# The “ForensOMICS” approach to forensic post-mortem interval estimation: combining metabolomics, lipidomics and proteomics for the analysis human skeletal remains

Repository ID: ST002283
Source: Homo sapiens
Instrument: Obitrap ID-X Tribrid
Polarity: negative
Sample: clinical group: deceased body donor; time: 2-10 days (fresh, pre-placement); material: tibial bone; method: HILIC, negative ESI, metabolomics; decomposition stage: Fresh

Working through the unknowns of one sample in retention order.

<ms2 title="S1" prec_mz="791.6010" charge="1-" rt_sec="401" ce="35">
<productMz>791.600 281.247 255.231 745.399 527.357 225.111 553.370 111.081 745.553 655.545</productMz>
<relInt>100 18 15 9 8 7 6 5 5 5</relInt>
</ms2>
Ion formula probably C47H83O9-. Another ion of the same compound would help confirm this. Confidence 0.50.
Annotated peaks: 111.081 = C7H11O- | 225.111 = C12H17O4- | 255.231 = C16H31O2- | 281.247 = C18H33O2- | 527.357 = C29H51O8- | 553.370 = C31H53O8- | 745.553 = C45H77O8- (loss of C2H6O) | 791.600 = precursor

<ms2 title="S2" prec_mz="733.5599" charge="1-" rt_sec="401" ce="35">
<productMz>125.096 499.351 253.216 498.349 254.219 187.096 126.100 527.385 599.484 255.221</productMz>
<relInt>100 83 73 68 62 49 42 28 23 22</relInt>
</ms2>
Ion formula probably C44H77O8-.
Annotated peaks: 125.096 = C8H13O- | 187.096 = C9H15O4- | 253.216 = C16H29O2-

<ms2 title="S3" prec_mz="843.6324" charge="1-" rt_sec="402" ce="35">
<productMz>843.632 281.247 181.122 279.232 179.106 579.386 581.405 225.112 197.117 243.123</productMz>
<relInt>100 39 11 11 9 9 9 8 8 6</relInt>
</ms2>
Ion formula probably C51H87O9-.
Annotated peaks: 179.106 = C11H15O2- | 181.122 = C11H17O2- | 197.117 = C11H17O3- | 225.112 = C12H17O4- | 243.123 = C12H19O5- | 279.232 = C18H31O2- | 281.247 = C18H33O2- | 579.386 = C33H55O8- | 581.405 = C33H57O8- | 843.632 = precursor

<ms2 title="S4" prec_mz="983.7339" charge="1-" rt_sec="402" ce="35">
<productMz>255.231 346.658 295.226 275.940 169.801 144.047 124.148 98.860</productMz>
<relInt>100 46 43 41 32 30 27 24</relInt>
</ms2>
Ion formula probably C63H99O8-.

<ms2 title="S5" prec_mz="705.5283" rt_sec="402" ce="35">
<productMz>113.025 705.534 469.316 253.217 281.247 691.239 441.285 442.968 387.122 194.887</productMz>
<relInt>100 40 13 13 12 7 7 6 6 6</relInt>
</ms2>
Ion formula probably C42H73O8-. Confidence 0.64.
Annotated peaks: 113.025 = C5H5O3- | 253.217 = C16H29O2- | 281.247 = C18H33O2- | 441.285 = C24H41O7- | 469.316 = C26H45O7- | 705.534 = precursor

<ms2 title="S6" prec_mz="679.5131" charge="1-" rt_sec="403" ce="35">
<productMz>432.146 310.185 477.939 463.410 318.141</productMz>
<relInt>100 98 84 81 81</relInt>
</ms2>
Ion formula probably C40H71O8-. A better scan would help confirm this. Some main peaks are unassigned, so the spectrum may be mixed.

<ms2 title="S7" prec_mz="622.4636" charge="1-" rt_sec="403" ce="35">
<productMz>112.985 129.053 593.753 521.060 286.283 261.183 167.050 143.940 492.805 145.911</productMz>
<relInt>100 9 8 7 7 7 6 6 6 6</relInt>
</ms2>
Ion formula probably C34H65NNaO7-. Another ion of the same compound would help confirm this. Confidence 0.89.
Annotated peaks: 112.985 = C2H2NaO4- | 129.053 = C4H10NaO3- | 167.050 = C12H7O-

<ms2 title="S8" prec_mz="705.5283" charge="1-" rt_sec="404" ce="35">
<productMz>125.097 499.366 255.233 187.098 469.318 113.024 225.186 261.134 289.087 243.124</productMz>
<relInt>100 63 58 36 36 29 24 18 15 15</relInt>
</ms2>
Ion formula probably C42H73O8-.
Annotated peaks: 113.024 = C5H5O3- | 125.097 = C8H13O- | 187.098 = C9H15O4- | 225.186 = C14H25O2- | 243.124 = C12H19O5- | 255.233 = C16H31O2- | 261.134 = C12H21O6- | 469.318 = C26H45O7- | 499.366 = C28H51O7-
